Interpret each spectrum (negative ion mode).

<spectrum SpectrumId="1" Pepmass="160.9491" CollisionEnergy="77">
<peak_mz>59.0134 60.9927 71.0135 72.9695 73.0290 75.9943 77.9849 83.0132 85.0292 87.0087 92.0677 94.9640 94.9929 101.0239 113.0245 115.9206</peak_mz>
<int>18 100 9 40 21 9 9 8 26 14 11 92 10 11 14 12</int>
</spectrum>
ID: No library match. Formula: undetermined. RT 1369 s.

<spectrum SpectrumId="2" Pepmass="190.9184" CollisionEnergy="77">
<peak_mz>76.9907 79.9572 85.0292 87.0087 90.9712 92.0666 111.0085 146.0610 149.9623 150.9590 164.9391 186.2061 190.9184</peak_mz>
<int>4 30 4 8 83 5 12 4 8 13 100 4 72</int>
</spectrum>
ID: Likely inorganic or metal-containing ion. Confidence 0.80. RT 1369 s.

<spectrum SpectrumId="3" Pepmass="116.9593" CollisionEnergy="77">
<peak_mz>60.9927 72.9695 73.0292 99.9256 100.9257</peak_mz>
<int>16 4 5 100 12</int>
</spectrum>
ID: Likely inorganic or metal-containing ion. Confidence 0.80. The spectrum may be mixed. RT 1371 s.

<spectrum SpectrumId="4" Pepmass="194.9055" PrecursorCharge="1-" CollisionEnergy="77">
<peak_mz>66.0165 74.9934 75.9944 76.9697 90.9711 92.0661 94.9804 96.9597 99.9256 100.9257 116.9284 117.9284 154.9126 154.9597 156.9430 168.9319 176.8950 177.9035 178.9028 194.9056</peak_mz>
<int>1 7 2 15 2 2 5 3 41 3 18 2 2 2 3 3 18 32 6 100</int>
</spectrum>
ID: Likely inorganic or metal-containing ion. Confidence 0.80. RT 1371 s.

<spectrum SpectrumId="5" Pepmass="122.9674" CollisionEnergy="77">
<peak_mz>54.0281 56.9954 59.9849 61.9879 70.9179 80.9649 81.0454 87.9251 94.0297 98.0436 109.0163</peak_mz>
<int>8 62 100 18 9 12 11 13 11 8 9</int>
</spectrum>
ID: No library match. Formula: undetermined. RT 1372 s.

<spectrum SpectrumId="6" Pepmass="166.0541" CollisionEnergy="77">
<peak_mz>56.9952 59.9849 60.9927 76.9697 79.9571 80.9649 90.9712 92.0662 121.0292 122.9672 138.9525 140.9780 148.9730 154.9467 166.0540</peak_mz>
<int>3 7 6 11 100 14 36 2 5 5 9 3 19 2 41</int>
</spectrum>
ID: Fragment formulas: 80.9649 HO3S-, 76.9697 CHO2S-, 60.9927 CHO3-. C5H12NO3S-; most likely C5H13NO3S as [M-H]-. No structure assigned. Likely class: Organic sulfonic acids and derivatives. Confidence 0.84. RT 1372 s.
Candidates for C5H13NO3S [M-H]-, with the chance of each: 2-(propylamino)ethanesulfonic acid, CCCNCCS(=O)(=O)O, p=11% | 2-(propan-2-ylamino)ethanesulfonic acid, CC(C)NCCS(=O)(=O)O, p=4% | something else, p=85%

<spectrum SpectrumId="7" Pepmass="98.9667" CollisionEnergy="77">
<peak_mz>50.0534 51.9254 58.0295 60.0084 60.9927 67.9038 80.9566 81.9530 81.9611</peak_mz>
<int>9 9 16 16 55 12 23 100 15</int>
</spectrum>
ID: Likely inorganic or metal-containing ion. Confidence 0.80. RT 1374 s.

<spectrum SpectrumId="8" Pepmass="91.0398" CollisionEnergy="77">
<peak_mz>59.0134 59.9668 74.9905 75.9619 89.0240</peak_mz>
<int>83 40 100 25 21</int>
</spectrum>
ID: C3H7O3-; most likely C3H8O3 as [M-H]-. No structure assigned. The spectrum may be mixed. RT 1377 s.

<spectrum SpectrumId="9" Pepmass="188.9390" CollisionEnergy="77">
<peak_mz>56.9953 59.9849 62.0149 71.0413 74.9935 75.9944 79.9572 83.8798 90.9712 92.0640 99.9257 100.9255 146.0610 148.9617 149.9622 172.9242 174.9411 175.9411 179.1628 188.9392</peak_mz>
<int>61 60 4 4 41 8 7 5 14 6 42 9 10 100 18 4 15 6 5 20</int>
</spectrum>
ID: Likely inorganic or metal-containing ion. Confidence 0.80. RT 1380 s.

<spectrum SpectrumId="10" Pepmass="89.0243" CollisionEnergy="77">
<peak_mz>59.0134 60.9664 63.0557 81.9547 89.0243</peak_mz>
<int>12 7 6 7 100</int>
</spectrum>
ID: C3H5O3-; most likely C3H6O3 as [M-H]-. No structure assigned. RT 1385 s.

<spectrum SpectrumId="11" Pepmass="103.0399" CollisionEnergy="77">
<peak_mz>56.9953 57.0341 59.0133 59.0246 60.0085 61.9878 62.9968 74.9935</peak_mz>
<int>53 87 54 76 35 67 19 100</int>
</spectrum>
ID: Fragments: 59.0133 C2H3O2-, 57.0341 C3H5O-. Ion formula C4H7O3-; adduct and structure open. Some main peaks are unassigned, so the spectrum may be mixed. The spectrum may be mixed. RT 1386 s.

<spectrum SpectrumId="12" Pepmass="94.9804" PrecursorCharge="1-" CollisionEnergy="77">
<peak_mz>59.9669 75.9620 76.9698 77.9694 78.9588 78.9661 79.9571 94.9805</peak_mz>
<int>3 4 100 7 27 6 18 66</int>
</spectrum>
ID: Likely inorganic or metal-containing ion. Confidence 0.80. RT 1398 s.

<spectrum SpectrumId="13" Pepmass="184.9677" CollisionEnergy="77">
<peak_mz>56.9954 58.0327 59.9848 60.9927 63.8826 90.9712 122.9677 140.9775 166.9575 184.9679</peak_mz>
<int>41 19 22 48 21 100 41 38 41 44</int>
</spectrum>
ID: Likely inorganic or metal-containing ion. Confidence 0.80. RT 1399 s.

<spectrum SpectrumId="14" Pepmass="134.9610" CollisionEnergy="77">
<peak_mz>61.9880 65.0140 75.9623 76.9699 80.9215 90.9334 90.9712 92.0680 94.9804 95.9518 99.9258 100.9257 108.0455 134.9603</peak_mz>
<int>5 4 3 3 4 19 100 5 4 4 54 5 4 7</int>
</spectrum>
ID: Likely inorganic or metal-containing ion. Confidence 0.80. RT 1401 s.

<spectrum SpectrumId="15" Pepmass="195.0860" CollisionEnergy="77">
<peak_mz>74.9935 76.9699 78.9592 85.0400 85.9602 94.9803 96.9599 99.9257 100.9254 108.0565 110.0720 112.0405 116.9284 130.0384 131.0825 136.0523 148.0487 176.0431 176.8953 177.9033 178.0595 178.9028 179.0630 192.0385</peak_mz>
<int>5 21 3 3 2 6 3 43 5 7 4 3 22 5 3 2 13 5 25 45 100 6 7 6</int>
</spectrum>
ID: Ion formula C6H12N4NaO2-; adduct and structure open. This ion alone may not settle the call. The spectrum may be mixed. RT 1402 s.

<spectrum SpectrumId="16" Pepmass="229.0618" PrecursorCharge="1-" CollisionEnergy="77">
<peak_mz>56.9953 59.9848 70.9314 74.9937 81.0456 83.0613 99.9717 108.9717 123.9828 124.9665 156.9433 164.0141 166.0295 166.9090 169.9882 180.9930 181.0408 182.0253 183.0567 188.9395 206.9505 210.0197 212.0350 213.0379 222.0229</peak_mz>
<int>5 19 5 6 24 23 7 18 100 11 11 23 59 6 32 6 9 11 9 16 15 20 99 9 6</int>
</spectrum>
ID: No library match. Formula: undetermined. Precursor loses NH3 to 212.0350, C3H9N to 169.9882. By mass alone: 81.0456 C4H5N2-. RT 1405 s.

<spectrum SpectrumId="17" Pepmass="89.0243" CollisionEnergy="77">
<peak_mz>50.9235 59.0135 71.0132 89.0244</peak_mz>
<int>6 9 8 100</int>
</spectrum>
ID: Main product ions: 71.0132 C3H3O2-, 59.0135 C2H3O2-. C3H5O3-; most likely C3H6O3 as [M-H]-. No structure assigned. Confidence 0.88. RT 1407 s.
Candidates for C3H6O3 [M-H]-, with the chance of each: 2-(hydroxymethyl)oxiran-2-ol, OCC1(O)CO1, p=28% | Glyceraldehyde, O=CC(O)CO, p=14% | 3-hydroxypropionic acid, O=C(O)CCO, p=8% | Dihydroxyacetone, O=C(CO)CO, p=6% | something else, p=44%

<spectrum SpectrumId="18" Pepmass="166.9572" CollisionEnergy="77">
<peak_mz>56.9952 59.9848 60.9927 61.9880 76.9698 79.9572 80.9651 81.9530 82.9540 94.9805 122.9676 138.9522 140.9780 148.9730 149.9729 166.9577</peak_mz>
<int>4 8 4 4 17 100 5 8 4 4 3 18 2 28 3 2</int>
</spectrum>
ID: Likely inorganic or metal-containing ion. Confidence 0.80. RT 1407 s.

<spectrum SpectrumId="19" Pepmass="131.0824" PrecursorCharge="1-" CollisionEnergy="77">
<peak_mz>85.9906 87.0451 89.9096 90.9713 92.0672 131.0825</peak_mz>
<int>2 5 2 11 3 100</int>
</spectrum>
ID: C5H11N2O2-; most likely C5H12N2O2 as [M-H]-. No structure assigned. RT 1407 s.

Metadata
Species named by the depositors: Mus musculus
Instrument: Thermo Q Exactive Orbitrap
Preparation in this study: Stool homogenized in 50% acetonitrile, extracted with cold methanol containing labelled internal standards; 10 uL injected on HILIC (ZIC-pHILIC) LC-MS, Q Exactive Orbitrap, full scan with polarity switching, 85-1275 m/z; IDEOM processing.
Sample: chromatography: HILIC; Merck SeQuant ZIC-pHILIC (150 x 2.1mm,5um); material: Feces
Project: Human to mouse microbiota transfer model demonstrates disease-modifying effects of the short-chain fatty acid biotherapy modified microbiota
